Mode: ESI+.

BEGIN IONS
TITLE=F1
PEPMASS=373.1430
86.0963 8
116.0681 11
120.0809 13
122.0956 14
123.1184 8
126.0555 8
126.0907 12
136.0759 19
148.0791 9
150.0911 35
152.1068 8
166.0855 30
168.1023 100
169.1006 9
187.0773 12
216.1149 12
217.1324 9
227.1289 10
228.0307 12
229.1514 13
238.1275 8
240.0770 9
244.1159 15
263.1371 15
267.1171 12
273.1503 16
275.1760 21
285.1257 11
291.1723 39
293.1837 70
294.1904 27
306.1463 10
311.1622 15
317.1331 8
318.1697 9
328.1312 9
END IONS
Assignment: Fragments with one fitting formula: 126.0555 C6H8NO2+, 120.0809 C8H10N+, 86.0963 C5H12N+. No confident formula. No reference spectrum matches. Eluted at 3.2 min.

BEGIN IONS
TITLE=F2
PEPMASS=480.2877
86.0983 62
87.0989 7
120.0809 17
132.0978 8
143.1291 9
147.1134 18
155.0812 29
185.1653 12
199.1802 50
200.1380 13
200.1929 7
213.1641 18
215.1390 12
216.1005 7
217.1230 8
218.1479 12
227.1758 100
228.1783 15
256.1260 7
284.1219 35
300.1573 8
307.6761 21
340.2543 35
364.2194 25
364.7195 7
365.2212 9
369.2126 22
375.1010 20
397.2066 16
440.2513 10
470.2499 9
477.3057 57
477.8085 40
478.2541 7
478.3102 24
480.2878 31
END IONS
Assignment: Fragments with one fitting formula: 143.1291 C6H15N4+, 120.0809 C8H10N+. No confident formula. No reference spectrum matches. Eluted at 3.4 min.

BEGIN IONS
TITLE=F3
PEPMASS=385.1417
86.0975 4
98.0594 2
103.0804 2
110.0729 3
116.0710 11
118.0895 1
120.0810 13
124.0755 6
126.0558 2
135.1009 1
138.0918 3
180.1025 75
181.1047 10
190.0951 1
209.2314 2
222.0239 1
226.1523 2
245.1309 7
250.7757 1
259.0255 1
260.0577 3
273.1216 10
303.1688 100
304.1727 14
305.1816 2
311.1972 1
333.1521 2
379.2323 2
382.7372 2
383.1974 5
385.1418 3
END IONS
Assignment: Tentative composition C17H25N2O6S+. This scan alone may not settle the call. Eluted at 3.3 min.

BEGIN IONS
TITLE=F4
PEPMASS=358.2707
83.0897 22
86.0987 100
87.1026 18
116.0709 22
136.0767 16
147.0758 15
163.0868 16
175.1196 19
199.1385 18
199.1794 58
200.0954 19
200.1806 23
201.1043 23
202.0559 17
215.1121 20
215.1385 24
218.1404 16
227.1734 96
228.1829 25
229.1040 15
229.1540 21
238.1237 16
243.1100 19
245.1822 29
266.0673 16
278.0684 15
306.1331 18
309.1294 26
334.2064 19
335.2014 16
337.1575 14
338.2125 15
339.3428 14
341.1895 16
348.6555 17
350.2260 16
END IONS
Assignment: Ion formula C18H36N3O4+; adduct and structure open. This scan alone may not settle the call. Some main peaks are unassigned, so the spectrum may be mixed. Eluted at 3.2 min.

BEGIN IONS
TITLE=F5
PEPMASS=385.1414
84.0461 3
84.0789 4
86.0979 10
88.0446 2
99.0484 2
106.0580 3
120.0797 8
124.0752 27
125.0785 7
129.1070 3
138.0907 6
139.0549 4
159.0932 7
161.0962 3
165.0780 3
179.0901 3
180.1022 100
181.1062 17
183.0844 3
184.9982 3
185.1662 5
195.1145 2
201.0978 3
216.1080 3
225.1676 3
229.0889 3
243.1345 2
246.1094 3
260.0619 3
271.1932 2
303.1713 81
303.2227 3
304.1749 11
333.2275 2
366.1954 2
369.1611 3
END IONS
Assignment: Tentative composition C17H25N2O6S+. This scan alone may not settle the call. (p = 0.68). Eluted at 3.2 min.
Annotated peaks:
  124.0752 = C7H10NO+
  138.0907 = C8H12NO+
  139.0549 = C11H7+
  180.1022 = C10H14NO2+
  185.1662 = C10H21N2O+ (C7H4O5S lost)
  303.1713 = C17H23N2O3+ (H2O3S lost)

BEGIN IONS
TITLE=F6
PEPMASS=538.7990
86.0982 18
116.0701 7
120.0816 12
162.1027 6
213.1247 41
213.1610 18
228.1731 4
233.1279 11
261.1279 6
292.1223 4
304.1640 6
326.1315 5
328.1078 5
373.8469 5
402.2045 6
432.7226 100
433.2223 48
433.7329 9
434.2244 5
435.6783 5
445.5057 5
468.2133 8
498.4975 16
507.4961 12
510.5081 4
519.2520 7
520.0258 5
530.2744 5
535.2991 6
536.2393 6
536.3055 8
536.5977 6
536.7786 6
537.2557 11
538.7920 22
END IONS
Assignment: Fragments with one fitting formula: 120.0816 C8H10N+, 116.0701 C5H10NO2+. No confident formula. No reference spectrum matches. Eluted at 3.2 min.

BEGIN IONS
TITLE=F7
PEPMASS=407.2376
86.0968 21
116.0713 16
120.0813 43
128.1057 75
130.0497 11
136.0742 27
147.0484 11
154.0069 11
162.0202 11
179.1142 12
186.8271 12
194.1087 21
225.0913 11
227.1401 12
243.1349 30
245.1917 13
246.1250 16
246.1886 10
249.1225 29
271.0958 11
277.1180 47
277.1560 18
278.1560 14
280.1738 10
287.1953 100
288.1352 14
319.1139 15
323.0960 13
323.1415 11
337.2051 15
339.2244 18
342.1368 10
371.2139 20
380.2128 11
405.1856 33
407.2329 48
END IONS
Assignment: Fragments with one fitting formula: 130.0497 C5H8NO3+, 120.0813 C8H10N+, 116.0713 C5H10NO2+, 86.0968 C5H12N+. No confident formula. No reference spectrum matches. Eluted at 3.2 min.

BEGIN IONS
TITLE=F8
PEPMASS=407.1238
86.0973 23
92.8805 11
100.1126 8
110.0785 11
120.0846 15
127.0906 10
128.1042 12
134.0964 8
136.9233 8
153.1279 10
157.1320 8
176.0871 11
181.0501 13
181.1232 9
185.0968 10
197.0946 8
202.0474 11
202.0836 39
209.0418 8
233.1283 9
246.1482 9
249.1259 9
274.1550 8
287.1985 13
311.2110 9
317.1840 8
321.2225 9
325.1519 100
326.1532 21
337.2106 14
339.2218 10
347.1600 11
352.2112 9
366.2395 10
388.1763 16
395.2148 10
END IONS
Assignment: Tentative composition C17H24N2NaO6S+. Another ion of the same compound would help confirm this. (p = 0.52). Eluted at 3.3 min.
Annotated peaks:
  86.0973 = C5H12N+
  100.1126 = C6H14N+
  120.0846 = C5H14NS+
  134.0964 = C9H12N+
  153.1279 = C10H17O+
  181.0501 = C9H9O4+
  181.1232 = C11H17O2+
  202.0474 = C9H9NNaO3+
  202.0836 = C10H13NNaO2+
  233.1283 = C13H17N2O2+ (C4H7NaO4S lost)
  325.1519 = C17H22N2NaO3+ (H2O3S lost)
  347.1600 = C16H24N2NaO5+ (COS lost)

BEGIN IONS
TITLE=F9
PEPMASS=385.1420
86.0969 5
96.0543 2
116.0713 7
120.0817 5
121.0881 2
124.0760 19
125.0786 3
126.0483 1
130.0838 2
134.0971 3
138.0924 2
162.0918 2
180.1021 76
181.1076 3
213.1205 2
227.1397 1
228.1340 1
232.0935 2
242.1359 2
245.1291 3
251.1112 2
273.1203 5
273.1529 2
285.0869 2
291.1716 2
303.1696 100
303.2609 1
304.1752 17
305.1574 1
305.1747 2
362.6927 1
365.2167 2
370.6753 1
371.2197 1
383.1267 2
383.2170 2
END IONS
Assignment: Tentative composition C17H25N2O6S+. This scan alone may not settle the call. (p = 0.75). Eluted at 3.4 min.
Annotated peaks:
  86.0969 = C5H12N+
  116.0713 = C5H10NO2+
  120.0817 = C8H10N+
  124.0760 = C7H10NO+
  180.1021 = C10H14NO2+
  303.1696 = C17H23N2O3+ (H2O3S lost)

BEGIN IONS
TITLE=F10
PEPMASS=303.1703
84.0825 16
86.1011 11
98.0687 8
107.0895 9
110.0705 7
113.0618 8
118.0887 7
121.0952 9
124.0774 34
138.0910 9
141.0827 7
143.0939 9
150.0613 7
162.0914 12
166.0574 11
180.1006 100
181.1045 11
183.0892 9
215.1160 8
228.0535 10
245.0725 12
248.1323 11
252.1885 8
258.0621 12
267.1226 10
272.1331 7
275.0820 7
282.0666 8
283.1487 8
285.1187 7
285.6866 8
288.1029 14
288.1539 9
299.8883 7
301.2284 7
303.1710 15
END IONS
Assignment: Tentative composition C17H23N2O3+. Eluted at 3.3 min.

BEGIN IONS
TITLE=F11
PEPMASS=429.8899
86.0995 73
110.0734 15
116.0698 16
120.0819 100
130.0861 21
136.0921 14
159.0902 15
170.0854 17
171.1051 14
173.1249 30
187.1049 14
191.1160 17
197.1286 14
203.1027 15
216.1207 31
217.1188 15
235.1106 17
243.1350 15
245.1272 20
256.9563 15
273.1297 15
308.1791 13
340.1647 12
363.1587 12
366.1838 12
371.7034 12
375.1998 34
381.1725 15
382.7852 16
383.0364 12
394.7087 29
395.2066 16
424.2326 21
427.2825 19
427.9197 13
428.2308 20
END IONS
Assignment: Fragments with one fitting formula: 120.0819 C8H10N+, 116.0698 C5H10NO2+. No confident formula. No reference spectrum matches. Eluted at 3.2 min.

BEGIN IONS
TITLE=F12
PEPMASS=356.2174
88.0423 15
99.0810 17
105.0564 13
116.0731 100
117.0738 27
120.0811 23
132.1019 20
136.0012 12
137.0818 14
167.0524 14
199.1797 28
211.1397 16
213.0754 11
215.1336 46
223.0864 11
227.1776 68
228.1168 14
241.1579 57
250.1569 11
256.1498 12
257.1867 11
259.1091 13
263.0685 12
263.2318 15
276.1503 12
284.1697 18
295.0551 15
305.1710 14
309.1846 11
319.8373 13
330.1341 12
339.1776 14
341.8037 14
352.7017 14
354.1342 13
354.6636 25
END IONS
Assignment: Tentative composition C17H30N3O5+. This scan alone may not settle the call. Some main peaks are unassigned, so the spectrum may be mixed. Eluted at 3.2 min.

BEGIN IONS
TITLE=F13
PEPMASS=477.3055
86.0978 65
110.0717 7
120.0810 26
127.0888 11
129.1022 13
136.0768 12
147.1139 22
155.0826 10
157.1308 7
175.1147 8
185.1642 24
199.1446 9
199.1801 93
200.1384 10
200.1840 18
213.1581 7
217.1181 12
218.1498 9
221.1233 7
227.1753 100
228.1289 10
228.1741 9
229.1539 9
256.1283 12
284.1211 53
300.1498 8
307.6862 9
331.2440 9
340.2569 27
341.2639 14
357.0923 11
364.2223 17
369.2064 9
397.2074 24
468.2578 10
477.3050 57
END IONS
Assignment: C23H42N4NaO5+; most likely C23H42N4O5 as [M+Na]+. No structure assigned. Another ion of the same compound would help confirm this. (p = 0.79). Eluted at 3.4 min.
Annotated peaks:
  110.0717 = C5H8N3+
  120.0810 = C8H10N+
  129.1022 = C6H13N2O+
  136.0768 = C8H10NO+
  185.1642 = C10H21N2O+
  199.1446 = C10H19N2O2+
  199.1801 = C11H23N2O+
  200.1384 = C7H19N3NaO2+
  213.1581 = C9H22N2NaO2+
  217.1181 = C9H17N2O4+
  218.1498 = C9H20N3O3+
  227.1753 = C12H23N2O2+
  284.1211 = C10H19N3NaO5+ (C13H23N lost)
  340.2569 = C16H35N3NaO3+ (C7H7NO2 lost)
  477.3050 = C23H42N4NaO5+ precursor

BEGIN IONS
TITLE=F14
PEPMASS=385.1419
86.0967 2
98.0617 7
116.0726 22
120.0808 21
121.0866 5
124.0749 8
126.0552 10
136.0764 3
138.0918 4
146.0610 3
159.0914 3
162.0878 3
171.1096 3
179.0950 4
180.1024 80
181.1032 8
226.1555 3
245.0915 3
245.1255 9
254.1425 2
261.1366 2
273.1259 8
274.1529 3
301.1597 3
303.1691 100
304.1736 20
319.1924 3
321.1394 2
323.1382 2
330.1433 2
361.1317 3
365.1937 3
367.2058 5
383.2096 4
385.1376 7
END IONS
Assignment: Tentative composition C17H25N2O6S+. This scan alone may not settle the call. (p = 0.74). Eluted at 3.3 min.
Annotated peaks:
  120.0808 = C8H10N+
  126.0552 = C6H8NO2+
  138.0918 = C8H12NO+
  180.1024 = C10H14NO2+
  273.1259 = C12H21N2O3S+ (C5H4O3 lost)
  303.1691 = C17H23N2O3+ (H2O3S lost)

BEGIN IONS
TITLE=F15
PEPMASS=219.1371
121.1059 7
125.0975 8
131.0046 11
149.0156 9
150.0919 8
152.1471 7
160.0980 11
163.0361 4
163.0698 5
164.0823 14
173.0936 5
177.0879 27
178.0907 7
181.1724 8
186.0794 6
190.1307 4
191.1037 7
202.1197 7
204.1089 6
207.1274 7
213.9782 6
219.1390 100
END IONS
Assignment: Ion formula C14H19O2+; adduct and structure open. This scan alone may not settle the call. Eluted at 3.3 min.

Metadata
Species: Mus musculus
Instrument: maXis
Preparation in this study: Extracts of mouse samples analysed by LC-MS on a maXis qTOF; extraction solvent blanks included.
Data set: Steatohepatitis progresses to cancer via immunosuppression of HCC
Tags: HCC, NAFLD, NASH
MassIVE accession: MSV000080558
